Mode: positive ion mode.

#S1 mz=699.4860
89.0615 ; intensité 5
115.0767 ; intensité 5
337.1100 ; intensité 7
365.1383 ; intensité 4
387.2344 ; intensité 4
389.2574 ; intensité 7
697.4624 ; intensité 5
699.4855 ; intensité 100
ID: Tentative composition C38H69NO8P+. The selected precursor is its M+1 isotope peak. Observed at 9.1 min.

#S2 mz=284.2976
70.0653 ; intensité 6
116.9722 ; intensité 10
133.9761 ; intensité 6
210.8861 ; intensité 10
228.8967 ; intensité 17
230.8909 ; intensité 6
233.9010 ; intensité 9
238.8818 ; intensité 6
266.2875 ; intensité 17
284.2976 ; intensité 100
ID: Tentative composition C18H38NO+. This scan alone may not settle the call. Observed at 9.3 min.

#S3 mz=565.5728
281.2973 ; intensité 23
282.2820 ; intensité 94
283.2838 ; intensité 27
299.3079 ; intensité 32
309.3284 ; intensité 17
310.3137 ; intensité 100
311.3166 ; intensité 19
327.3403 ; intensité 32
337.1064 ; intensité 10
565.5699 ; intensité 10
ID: Ion formula C36H73N2O2+; adduct and structure open. This scan alone may not settle the call. Some main peaks are unassigned, so the spectrum may be mixed. Observed at 9.5 min.

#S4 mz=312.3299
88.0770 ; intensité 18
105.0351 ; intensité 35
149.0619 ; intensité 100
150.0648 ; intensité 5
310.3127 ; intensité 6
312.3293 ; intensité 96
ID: Ion formula C20H42NO+; adduct and structure open. This scan alone may not settle the call. Some main peaks are unassigned, so the spectrum may be mixed. Observed at 8.9 min.

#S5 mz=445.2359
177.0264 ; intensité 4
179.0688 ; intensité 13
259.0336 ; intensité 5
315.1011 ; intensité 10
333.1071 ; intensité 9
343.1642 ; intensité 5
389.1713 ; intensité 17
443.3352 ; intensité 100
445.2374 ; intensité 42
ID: Tentative composition C20H39NaO7P+. This scan alone may not settle the call. Some main peaks are unassigned, so the spectrum may be mixed. Observed at 10.9 min.

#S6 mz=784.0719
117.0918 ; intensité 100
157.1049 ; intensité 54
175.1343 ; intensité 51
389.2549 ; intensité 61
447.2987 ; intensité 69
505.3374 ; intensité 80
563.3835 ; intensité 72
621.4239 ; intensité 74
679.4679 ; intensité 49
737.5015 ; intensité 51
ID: Unknown. Observed at 9.6 min.

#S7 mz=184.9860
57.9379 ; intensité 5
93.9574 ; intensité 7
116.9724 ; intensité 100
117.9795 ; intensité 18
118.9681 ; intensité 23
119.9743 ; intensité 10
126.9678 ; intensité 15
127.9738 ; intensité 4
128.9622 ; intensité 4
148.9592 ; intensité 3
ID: Reads as inorganic or metal-containing ion. Observed at 10.4 min.

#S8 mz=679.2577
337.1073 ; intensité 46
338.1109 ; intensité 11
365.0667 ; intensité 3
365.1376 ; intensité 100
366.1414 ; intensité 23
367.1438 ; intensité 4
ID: Tentative formulas, best first: C33H43O15+ (score 0.29, explains 100%); C40H39O10+ (score 0.18, explains 100%). Observed at 9.9 min.

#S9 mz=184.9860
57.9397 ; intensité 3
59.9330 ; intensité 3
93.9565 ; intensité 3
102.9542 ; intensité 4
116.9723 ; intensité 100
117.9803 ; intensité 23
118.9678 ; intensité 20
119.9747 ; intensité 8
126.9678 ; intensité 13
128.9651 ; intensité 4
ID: Reads as inorganic or metal-containing ion. Observed at 11.1 min.

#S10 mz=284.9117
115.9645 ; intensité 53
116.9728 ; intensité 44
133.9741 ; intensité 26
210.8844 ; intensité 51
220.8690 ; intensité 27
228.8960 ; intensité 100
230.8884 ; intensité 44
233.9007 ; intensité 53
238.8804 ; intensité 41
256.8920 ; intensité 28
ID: Reads as inorganic or metal-containing ion. Observed at 10.0 min.

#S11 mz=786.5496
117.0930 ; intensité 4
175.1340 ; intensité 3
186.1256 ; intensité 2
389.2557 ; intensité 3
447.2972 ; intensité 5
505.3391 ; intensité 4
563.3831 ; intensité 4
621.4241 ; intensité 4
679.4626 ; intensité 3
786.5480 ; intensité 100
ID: A weak lead: PC O-36:6, C44H78NO7P, [M+Na]+. This ion alone may not settle the call. Observed at 9.6 min.
Peaks: 175.1340 = C9H19O3+; 786.5480 = C44H78NNaO7P+ (precursor)

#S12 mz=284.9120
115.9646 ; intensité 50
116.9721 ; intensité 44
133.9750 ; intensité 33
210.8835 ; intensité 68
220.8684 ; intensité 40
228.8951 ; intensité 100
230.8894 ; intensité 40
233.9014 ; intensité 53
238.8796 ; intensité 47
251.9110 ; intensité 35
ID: Reads as inorganic or metal-containing ion. Observed at 10.1 min.

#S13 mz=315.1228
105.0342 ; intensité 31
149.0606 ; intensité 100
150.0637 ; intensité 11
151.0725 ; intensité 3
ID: Likely Diethylene glycol dibenzoate, O=C(OCCOCCOC(=O)c1ccccc1)c1ccccc1 or a close isomer (C18H18O5, [M+H]+). Observed at 9.8 min.
Chance of each structure for C18H18O5 [M+H]+: Diethylene glycol dibenzoate, O=C(OCCOCCOC(=O)c1ccccc1)c1ccccc1: 0.42; something else: 0.58
Peaks: 105.0342 = C7H5O+; 149.0606 = C9H9O2+ (C9H10O3 lost)

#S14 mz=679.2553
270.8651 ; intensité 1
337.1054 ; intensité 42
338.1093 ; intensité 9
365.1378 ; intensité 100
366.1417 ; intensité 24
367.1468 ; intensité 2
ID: Tentative formulas, best first: C40H39O10+ (score 0.15, explains 96%). Observed at 10.5 min.

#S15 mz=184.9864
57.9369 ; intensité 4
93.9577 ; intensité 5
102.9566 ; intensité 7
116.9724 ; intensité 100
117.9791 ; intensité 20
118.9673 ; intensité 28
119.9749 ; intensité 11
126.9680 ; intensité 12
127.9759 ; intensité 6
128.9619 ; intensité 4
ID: Reads as inorganic or metal-containing ion. Observed at 10.9 min.

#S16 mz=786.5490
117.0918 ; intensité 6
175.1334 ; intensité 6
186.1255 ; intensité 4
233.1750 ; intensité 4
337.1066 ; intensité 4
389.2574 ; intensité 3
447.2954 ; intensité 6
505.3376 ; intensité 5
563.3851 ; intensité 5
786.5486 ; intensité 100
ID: A weak lead: PC O-36:6, C44H78NO7P, [M+Na]+. This ion alone may not settle the call. Observed at 9.6 min.
Peaks: 117.0918 = C6H13O2+; 175.1334 = C9H19O3+; 233.1750 = C12H25O4+; 786.5486 = C44H78NNaO7P+ (precursor)

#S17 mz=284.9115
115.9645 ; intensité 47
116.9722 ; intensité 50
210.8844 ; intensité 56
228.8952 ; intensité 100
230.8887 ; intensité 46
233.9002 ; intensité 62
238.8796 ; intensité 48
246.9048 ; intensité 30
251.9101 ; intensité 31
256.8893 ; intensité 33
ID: Reads as inorganic or metal-containing ion. Observed at 11.1 min.

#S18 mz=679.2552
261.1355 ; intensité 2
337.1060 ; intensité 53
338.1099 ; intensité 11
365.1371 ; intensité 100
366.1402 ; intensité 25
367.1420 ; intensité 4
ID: Tentative formulas, best first: C40H39O10+ (score 0.17, explains 100%). Observed at 11.2 min.

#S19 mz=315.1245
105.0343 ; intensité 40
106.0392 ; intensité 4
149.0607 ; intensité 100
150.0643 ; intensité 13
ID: Likely Diethylene glycol dibenzoate, O=C(OCCOCCOC(=O)c1ccccc1)c1ccccc1 or a close isomer (C18H18O5, [M+H]+). Observed at 9.7 min.
Chance of each structure for C18H18O5 [M+H]+: Diethylene glycol dibenzoate, O=C(OCCOCCOC(=O)c1ccccc1)c1ccccc1: 0.45; something else: 0.55
Peaks: 105.0343 = C7H5O+; 149.0607 = C9H9O2+ (C9H10O3 lost)

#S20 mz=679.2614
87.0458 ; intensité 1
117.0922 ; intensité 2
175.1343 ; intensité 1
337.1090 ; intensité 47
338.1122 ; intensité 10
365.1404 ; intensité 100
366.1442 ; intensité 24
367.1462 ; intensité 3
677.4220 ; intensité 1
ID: Tentative formulas, best first: C33H43O15+ (score 0.36, explains 97%). Observed at 9.0 min.

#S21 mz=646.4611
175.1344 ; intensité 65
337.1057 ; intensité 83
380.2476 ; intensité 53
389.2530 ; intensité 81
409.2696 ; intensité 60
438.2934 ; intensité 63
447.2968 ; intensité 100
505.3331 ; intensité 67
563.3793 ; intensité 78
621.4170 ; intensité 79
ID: Unassigned. Observed at 10.9 min.

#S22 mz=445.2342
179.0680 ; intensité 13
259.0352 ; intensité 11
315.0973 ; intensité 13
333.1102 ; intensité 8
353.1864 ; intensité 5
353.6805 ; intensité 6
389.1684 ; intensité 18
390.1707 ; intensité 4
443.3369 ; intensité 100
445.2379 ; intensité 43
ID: Tentative composition C20H39NaO7P+. Observed at 11.5 min.

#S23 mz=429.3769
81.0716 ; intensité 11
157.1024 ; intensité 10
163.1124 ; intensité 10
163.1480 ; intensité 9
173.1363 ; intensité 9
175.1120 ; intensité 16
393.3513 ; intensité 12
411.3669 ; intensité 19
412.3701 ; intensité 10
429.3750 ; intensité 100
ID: Likely formula C29H48O2 ([M+H]+, ion C29H49O2+). Likely class: Steroids and steroid derivatives. This scan alone may not settle the call. Observed at 9.4 min.
Chance of each structure for C29H48O2 [M+H]+: CCC(CCC(C)C1CCC2C3C(=O)C=C4CC(O)CCC4(C)C3CCC12C)C(C)C: 0.40; CCC(CCC(C)C1CCC2C3C(C=O)=C4CC(O)CCC4(C)C3CCC12C)C(C)C: 0.07; CCC(CCC(C)C1CCC2C3C(=O)C(=O)C4CCCCC4(C)C3CCC12C)C(C)C: 0.04; 1alpha-Hydroxyvitamin D5, C=C1C(=CC=C2CCCC3(C)C2CCC3C(C)CCC(CC)C(C)C)CC(O)CC1O: 0.03; something else: 0.46
Peaks: 81.0716 = C6H9+; 157.1024 = C12H13+; 163.1124 = C11H15O+; 163.1480 = C12H19+; 175.1120 = C12H15O+; 393.3513 = C29H45+ (2 H2O lost); 429.3750 = C29H49O2+ (precursor)

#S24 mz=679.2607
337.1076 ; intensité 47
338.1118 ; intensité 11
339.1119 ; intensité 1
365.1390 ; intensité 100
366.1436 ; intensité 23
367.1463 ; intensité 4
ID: Tentative formulas, best first: C33H43O15+ (score 0.45, explains 96%). Observed at 9.4 min.

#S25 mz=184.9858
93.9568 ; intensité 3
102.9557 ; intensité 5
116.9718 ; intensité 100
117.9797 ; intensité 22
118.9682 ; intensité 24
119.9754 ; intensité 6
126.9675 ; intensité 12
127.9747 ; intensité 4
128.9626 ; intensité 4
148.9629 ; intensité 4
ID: Reads as inorganic or metal-containing ion. Observed at 11.6 min.

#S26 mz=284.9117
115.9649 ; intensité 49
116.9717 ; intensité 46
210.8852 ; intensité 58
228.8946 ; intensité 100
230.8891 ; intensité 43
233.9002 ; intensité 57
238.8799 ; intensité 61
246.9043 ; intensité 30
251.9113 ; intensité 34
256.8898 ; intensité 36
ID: Reads as inorganic or metal-containing ion. Observed at 10.6 min.

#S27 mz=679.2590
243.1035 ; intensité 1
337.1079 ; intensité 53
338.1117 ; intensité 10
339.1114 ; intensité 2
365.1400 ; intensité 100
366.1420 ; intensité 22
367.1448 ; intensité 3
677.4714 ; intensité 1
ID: Tentative formulas, best first: C33H43O15+ (score 0.48, explains 92%); C31H44NaO15+ (score 0.10, explains 96%). Observed at 9.3 min.

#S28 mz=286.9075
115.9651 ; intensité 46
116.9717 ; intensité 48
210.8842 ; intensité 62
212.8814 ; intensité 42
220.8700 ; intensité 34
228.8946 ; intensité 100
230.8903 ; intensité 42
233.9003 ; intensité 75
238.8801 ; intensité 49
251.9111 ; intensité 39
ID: Reads as inorganic or metal-containing ion. Observed at 11.7 min.

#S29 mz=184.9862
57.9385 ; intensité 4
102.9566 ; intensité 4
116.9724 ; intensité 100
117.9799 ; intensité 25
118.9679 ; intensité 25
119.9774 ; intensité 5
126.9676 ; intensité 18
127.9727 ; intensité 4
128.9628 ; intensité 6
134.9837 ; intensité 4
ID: Reads as inorganic or metal-containing ion. Observed at 10.7 min.

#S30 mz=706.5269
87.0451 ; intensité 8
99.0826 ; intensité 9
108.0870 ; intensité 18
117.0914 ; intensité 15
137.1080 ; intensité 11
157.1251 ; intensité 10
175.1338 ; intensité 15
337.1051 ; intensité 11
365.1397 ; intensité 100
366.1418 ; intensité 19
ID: Low-mass fragments fit 137.1080 C8H13N2+, 87.0451 C4H7O2+. Observed at 9.2 min.

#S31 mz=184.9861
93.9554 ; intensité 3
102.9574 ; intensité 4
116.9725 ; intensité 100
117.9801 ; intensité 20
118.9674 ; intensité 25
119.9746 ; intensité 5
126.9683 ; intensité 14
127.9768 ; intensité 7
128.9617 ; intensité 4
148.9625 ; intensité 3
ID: Reads as inorganic or metal-containing ion. Observed at 11.0 min.

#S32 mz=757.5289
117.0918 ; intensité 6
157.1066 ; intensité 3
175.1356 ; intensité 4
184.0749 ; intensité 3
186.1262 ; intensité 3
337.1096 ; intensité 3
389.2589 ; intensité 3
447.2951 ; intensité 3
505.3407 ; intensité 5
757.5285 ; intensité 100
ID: Tentative composition C42H75N2NaO6P+. This ion alone may not settle the call. Observed at 9.4 min.
Peaks: 117.0918 = C6H13O2+; 757.5285 = C42H75N2NaO6P+ (precursor)

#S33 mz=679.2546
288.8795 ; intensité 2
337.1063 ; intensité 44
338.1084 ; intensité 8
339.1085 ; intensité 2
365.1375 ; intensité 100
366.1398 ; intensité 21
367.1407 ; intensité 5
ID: Tentative formulas, best first: C40H39O10+ (score 0.14, explains 96%). Observed at 10.6 min.

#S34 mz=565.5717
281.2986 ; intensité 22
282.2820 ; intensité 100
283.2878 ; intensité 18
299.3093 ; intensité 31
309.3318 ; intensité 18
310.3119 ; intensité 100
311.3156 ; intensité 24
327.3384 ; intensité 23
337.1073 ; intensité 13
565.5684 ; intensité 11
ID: Likely N-[2-(hexadecanoylamino)ethyl]octadecanamide, CCCCCCCCCCCCCCCCCC(=O)NCCNC(=O)CCCCCCCCCCCCCCC or a close isomer (C36H72N2O2, [M+H]+). Observed at 9.5 min.
Chance of each structure for C36H72N2O2 [M+H]+: N-[2-(hexadecanoylamino)ethyl]octadecanamide, CCCCCCCCCCCCCCCCCC(=O)NCCNC(=O)CCCCCCCCCCCCCCC: 0.73; something else: 0.27
Peaks: 282.2820 = C18H36NO+; 310.3119 = C20H40NO+; 327.3384 = C20H43N2O+; 565.5684 = C36H73N2O2+ (precursor)

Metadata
Source: Homo sapiens
MS platform: maXis
Preparation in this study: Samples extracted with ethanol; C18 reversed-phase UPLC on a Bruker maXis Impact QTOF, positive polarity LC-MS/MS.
Method: C18 RP-UPLC maXis Impact positive mode
Material: oral cavity swab
Clinical group: healthy late preterm infant
Keywords: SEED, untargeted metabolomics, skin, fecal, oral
